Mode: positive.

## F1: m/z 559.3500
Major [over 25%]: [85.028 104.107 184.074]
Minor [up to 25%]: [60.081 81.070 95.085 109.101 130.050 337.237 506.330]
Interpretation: Low-mass fragments fit 130.050 C5H8NO3+, 109.101 C8H13+, 104.107 C5H14NO+, 95.085 C7H11+, 85.028 C4H5O2+, 81.070 C6H9+, 60.081 C3H10N+. Often a marker: 104.107 (choline), 85.028 (the acylcarnitine marker); isomers are possible. tR 4.8 min.

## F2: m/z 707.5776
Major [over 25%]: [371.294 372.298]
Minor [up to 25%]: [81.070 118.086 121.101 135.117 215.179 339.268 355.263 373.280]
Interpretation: Tentative formulas, best first: C38H79N2O9+, score 0.12. Low-mass fragments fit 135.117 C10H15+, 121.101 C9H13+, 118.086 C5H12NO2+, 81.070 C6H9+. tR 5.5 min.

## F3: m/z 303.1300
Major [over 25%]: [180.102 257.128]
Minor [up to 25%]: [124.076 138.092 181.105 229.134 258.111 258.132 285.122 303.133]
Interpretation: Tentative composition C14H20N2NaO4+. The call may need more than this one scan. Confidence 0.50. tR 2.9 min.
Peaks:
  m/z 303.133 precursor
  m/z 285.122 C14H18N2NaO3+
  m/z 258.111 C13H17NNaO3+
  m/z 257.128 C13H18N2NaO2+
  m/z 229.134 C14H17N2O+
  m/z 180.102 C10H14NO2+
  m/z 138.092 C8H12NO+
  m/z 124.076 C7H10NO+

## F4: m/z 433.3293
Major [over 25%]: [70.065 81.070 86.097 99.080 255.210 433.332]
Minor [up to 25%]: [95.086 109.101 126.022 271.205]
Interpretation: Low-mass fragments fit 109.101 C8H13+, 95.086 C7H11+, 86.097 C5H12N+, 81.070 C6H9+, 70.065 C4H8N+. Often a marker: 86.097 (leucine or isoleucine immonium), 70.065 (proline immonium); isomers are possible. tR 3.0 min.

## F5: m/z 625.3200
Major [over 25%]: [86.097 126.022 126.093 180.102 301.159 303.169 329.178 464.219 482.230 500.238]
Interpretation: C33H45N4O8+; most likely C33H44N4O8 as [M+H]+. No structure assigned. Class: Tetrapyrroles and derivatives. A better scan would help confirm this. Confidence 0.87. tR 4.2 min.
Peaks:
  m/z 500.238 C26H34N3O7+
  m/z 303.169 C17H23N2O3+
  m/z 180.102 C10H14NO2+
  m/z 86.097 C5H12N+

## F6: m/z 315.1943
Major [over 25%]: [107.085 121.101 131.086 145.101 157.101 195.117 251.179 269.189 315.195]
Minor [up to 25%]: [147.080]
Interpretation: Neutral losses: CH2O2 to 269.189, CH2O2 + H2O to 251.179. Low-mass fragments fit 157.101 C12H13+, 145.101 C11H13+, 131.086 C10H11+, 121.101 C9H13+, 107.085 C8H11+. tR 3.1 min.

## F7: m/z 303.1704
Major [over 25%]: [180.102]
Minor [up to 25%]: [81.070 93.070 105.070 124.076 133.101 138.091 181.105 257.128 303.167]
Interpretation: Tentative composition C17H23N2O3+. Confidence 0.53. tR 5.4 min.
Peaks:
  m/z 303.167 precursor
  m/z 257.128 C15H17N2O2+
  m/z 180.102 C10H14NO2+
  m/z 124.076 C7H10NO+

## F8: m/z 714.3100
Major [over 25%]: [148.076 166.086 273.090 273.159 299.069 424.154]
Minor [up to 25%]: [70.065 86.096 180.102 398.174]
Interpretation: Low-mass fragments fit 86.096 C5H12N+, 70.065 C4H8N+. Often a marker: 86.096 (leucine or isoleucine immonium); isomers are possible. tR 3.4 min.

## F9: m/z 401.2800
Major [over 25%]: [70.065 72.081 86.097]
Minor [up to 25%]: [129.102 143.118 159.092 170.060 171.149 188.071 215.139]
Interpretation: Tentative formulas, best first: C24H37N2O3+, score 0.42. Low-mass fragments fit 86.097 C5H12N+, 72.081 C4H10N+, 70.065 C4H8N+. Often a marker: 86.097 (leucine or isoleucine immonium), 70.065 (proline immonium); isomers are possible. tR 2.6 min.

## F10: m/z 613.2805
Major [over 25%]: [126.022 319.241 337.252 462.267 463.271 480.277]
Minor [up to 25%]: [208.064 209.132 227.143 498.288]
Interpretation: Tentatively 3-Sulfocholyltaurine, CC(CCC(=O)NCCS(=O)(=O)O)C1CCC2C3C(O)CC4CC(OS(=O)(=O)O)CCC4(C)C3CC(O)C12C or a related isomer (C26H45NO10S2, [M+NH4]+). Class: Steroids and steroid derivatives. Confidence 0.52. tR 3.0 min.
Candidates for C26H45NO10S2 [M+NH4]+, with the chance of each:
  3-Sulfocholyltaurine, CC(CCC(=O)NCCS(=O)(=O)O)C1CCC2C3C(O)CC4CC(OS(=O)(=O)O)CCC4(C)C3CC(O)C12C: 0.28
  CC(CCC(=O)NCCS(=O)(=O)O)C1CCC2C3C(OS(=O)(=O)O)CC4CC(O)CCC4(C)C3CC(O)C12C: 0.14
  CC(CCC(=O)NCCS(=O)(=O)O)C1CCC2C3C(O)CC4CC(O)CCC4(C)C3CC(OS(=O)(=O)O)C12C (in silico): 0.03
  none of these: 0.55
Peaks:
  m/z 498.288 C23H48NO6S2+
  m/z 480.277 C22H42NO10+
  m/z 227.143 C16H19O+
  m/z 208.064 C7H14NO4S+
  m/z 126.022 C2H8NO3S+

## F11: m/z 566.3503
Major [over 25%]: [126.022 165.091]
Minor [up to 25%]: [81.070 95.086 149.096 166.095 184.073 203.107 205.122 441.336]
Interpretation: Tentative formulas, best first: C31H52NO6S+, score 0.32. Low-mass fragments fit 95.086 C7H11+, 81.070 C6H9+. tR 5.4 min.

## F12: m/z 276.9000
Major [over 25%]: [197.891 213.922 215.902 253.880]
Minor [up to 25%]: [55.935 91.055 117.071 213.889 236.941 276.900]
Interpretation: Reads as inorganic or metal-containing ion. Confidence 0.80. tR 8.0 min.

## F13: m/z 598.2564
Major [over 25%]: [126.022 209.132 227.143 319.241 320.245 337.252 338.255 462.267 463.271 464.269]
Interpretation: Unassigned. tR 3.0 min.

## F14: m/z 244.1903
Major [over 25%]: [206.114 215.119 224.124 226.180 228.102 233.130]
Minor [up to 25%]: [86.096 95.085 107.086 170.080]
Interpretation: C13H26NO3+; most likely C13H25NO3 as [M+H]+. No structure assigned. Some main peaks are unassigned, so the spectrum may be mixed. tR 3.8 min.

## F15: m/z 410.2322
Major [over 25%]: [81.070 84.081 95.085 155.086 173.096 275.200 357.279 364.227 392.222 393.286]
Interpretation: Neutral losses: H2O to 392.222, CH2O2 to 364.227. Low-mass fragments fit 155.086 C12H11+, 95.085 C7H11+, 84.081 C5H10N+, 81.070 C6H9+. Often a marker: 84.081 (lysine or pipecolate immonium); isomers are possible. tR 5.2 min.

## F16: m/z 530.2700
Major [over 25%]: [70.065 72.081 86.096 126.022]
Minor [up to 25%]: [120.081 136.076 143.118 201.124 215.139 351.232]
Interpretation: Low-mass fragments fit 120.081 C8H10N+, 86.096 C5H12N+, 72.081 C4H10N+, 70.065 C4H8N+. Often a marker: 120.081 (phenylalanine immonium), 86.096 (leucine or isoleucine immonium), 70.065 (proline immonium); isomers are possible. tR 2.7 min.

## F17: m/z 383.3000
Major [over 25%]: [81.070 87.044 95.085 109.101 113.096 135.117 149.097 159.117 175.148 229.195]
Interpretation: Tentative formulas, best first: C20H39N4O3+, score 0.69. Top candidate: [M+H]+ of C20H38N4O3. Assuming C20H39N4O3+: assigned ions: 229.195 C17H25+, 175.148 C13H19+, 159.117 C12H15+, 149.097 C10H13O+, 135.117 C10H15+, 113.096 C7H13O+, 109.101 C8H13+, 95.085 C7H11+, 87.044 C4H7O2+, 81.070 C6H9+. tR 5.7 min.

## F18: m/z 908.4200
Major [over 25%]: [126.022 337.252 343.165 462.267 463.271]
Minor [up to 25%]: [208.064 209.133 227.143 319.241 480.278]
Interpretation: No confident match or formula. tR 3.3 min.

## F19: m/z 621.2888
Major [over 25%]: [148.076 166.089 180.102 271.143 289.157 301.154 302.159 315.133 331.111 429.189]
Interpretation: No confident match or formula. tR 4.3 min.

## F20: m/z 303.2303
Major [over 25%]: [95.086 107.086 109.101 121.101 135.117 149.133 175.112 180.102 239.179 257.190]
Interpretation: Tentative composition C20H31O2+. Confidence 0.89. tR 4.8 min.
Peaks:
  m/z 257.190 C18H25O+
  m/z 239.179 C18H23+
  m/z 175.112 C12H15O+
  m/z 149.133 C11H17+
  m/z 135.117 C10H15+
  m/z 121.101 C9H13+
  m/z 109.101 C8H13+
  m/z 107.086 C8H11+
  m/z 95.086 C7H11+

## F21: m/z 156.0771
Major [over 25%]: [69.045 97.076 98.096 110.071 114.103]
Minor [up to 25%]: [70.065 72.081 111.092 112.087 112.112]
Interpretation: [M+H]+ of C6H9N3O2; best candidate, uncertain: histidine, NC(Cc1c[nH]cn1)C(=O)O. Confidence 0.63. tR 5.8 min.
Candidates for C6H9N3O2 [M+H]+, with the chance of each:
  histidine, NC(Cc1c[nH]cn1)C(=O)O: 0.63
  none of these: 0.37
Peaks:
  m/z 112.087 C5H10N3+
  m/z 110.071 C5H8N3+
  m/z 97.076 C5H9N2+
  m/z 72.081 C4H10N+
  m/z 70.065 C4H8N+
  m/z 69.045 C3H5N2+

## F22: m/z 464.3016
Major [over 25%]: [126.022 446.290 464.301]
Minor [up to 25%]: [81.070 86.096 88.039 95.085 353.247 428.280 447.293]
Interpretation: C26H42NO6+; most likely C26H41NO6 as [M+H]+. No structure assigned. Class: Steroids and steroid derivatives. Confidence 0.81. tR 3.4 min.
Peaks:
  m/z 464.301 precursor
  m/z 446.290 C26H40NO5+
  m/z 428.280 C26H38NO4+
  m/z 353.247 C24H33O2+
  m/z 95.085 C7H11+
  m/z 88.039 C3H6NO2+
  m/z 86.096 C5H12N+
  m/z 81.070 C6H9+

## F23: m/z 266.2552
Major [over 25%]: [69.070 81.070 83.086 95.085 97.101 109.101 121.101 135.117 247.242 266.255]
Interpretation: Likely the lipid FA 18:1 (C18H34O2, [M+H-H2O]+). What was isolated is the M+1 isotope of that ion. Confidence 0.82. tR 5.5 min.

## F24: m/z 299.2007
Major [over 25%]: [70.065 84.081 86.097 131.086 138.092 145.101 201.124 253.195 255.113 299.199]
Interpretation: Neutral losses: CH2O2 to 253.195. Low-mass fragments fit 145.101 C11H13+, 131.086 C10H11+, 86.097 C5H12N+, 84.081 C5H10N+, 70.065 C4H8N+. Often a marker: 86.097 (leucine or isoleucine immonium), 84.081 (lysine or pipecolate immonium), 70.065 (proline immonium); isomers are possible. tR 2.8 min.

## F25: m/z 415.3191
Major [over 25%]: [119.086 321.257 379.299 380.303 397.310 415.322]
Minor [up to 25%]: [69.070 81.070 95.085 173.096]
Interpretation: Tentative composition C27H43O3+. Confidence 0.89. tR 5.2 min.
Candidates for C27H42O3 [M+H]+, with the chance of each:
  CC(C=CCC(C)(C)O)C1CCC2C3=CC=C4CC(O)CC(O)C4(C)C3CCC21C: 0.07
  CC(C=CCC(C)(C)O)C1CCC2C3C(=O)C=C4CC(O)CCC4(C)C3CCC12C: 0.04
  CC1=C(C=CC2=CCCC3(C)C2CCC3C(C)CCCC(C)(C)O)CC(O)CC1=O: 0.04
  none of these: 0.85
Peaks:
  m/z 415.322 precursor
  m/z 397.310 C27H41O2+
  m/z 379.299 C27H39O+
  m/z 321.257 C24H33+
  m/z 173.096 C12H13O+
  m/z 119.086 C9H11+
  m/z 95.085 C7H11+
  m/z 81.070 C6H9+
  m/z 69.070 C5H9+

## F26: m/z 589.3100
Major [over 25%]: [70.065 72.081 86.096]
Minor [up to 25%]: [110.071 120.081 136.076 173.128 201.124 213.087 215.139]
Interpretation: Low-mass fragments fit 120.081 C8H10N+, 86.096 C5H12N+, 72.081 C4H10N+, 70.065 C4H8N+. Often a marker: 120.081 (phenylalanine immonium), 86.096 (leucine or isoleucine immonium), 70.065 (proline immonium); isomers are possible. tR 2.5 min.

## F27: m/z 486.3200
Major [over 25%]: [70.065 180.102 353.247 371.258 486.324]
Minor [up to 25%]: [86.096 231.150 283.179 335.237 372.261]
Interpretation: Tentative composition C29H44NO5+. Confidence 0.56. tR 3.7 min.
Peaks:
  m/z 486.324 precursor
  m/z 371.258 C24H35O3+
  m/z 353.247 C24H33O2+
  m/z 335.237 C24H31O+
  m/z 283.179 C15H25NO4+•
  m/z 180.102 C10H14NO2+
  m/z 86.096 C5H12N+
  m/z 70.065 C4H8N+

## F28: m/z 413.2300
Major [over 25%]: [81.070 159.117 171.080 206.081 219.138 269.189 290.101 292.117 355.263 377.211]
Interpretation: Tentative composition C25H33O5+. Confidence 0.78. tR 4.1 min.
Peaks:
  m/z 377.211 C25H29O3+
  m/z 269.189 C19H25O+
  m/z 219.138 C14H19O2+
  m/z 171.080 C12H11O+
  m/z 159.117 C12H15+
  m/z 81.070 C6H9+

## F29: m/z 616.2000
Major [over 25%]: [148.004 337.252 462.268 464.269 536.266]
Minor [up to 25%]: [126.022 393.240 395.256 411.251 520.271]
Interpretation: Tentative composition C26H43KNO9S2+. Another ion of the same compound would help confirm this. Confidence 0.87. tR 3.0 min.
Peaks:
  m/z 536.266 C26H43KNO8+
  m/z 520.271 C26H43KNO7+
  m/z 464.269 C22H42NO7S+
  m/z 462.268 C22H40NO9+
  m/z 395.256 C21H40KO4+
  m/z 393.240 C21H38KO4+
  m/z 126.022 C2H8NO3S+

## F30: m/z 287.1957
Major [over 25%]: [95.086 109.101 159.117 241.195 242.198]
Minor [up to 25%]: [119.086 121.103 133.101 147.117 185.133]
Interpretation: Low-mass fragments fit 109.101 C8H13+, 95.086 C7H11+. tR 5.1 min.

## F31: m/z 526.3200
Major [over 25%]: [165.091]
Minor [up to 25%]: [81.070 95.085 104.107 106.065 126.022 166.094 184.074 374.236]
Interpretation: C28H48NO6S+; most likely C28H47NO6S as [M+H]+. No structure assigned. Confidence 0.86. tR 5.3 min.
Candidates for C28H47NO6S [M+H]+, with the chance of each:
  Cc1c(C)c2c(c(C)c1O)CCC(C)(CCCC(C)CCCC(C)CCC(=O)NCCS(=O)(=O)O)O2 (in silico): 0.15
  none of these: 0.85
Peaks:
  m/z 374.236 C19H36NO4S+
  m/z 165.091 C10H13O2+
  m/z 126.022 C2H8NO3S+
  m/z 106.065 C7H8N+
  m/z 104.107 C5H14NO+

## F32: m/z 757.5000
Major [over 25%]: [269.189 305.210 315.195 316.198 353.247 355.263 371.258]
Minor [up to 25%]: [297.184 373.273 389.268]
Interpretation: Unassigned. tR 4.1 min.

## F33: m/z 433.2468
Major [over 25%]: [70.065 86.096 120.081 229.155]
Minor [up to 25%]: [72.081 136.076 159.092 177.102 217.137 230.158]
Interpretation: Tentative composition C22H33N4O5+. Confidence 0.52. tR 2.8 min.
Peaks:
  m/z 229.155 C11H21N2O3+
  m/z 177.102 C10H13N2O+
  m/z 159.092 C10H11N2+
  m/z 136.076 C8H10NO+
  m/z 120.081 C8H10N+
  m/z 86.096 C5H12N+
  m/z 72.081 C4H10N+
  m/z 70.065 C4H8N+

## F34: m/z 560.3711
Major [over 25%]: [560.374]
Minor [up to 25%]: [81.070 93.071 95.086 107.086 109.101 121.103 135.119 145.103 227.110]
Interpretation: Low-mass fragments fit 109.101 C8H13+, 107.086 C8H11+, 95.086 C7H11+, 93.071 C7H9+, 81.070 C6H9+. tR 5.1 min.

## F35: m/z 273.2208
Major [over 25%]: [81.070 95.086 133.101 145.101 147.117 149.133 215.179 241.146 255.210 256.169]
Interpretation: Neutral losses: H2O to 255.210. Low-mass fragments fit 149.133 C11H17+, 147.117 C11H15+, 145.101 C11H13+, 133.101 C10H13+, 95.086 C7H11+, 81.070 C6H9+. tR 4.9 min.

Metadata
Organism: Mus musculus
Mass spectrometer: Q Exactive
This injection: genotype: Ldlr knockout; time: age 14 weeks; health: obstructive sleep apnea model; treatment: intermittent hypoxia and hypercapnia; medium: high-fat diet; method: RPLC positive mode Q Exactive; material: feces
Title: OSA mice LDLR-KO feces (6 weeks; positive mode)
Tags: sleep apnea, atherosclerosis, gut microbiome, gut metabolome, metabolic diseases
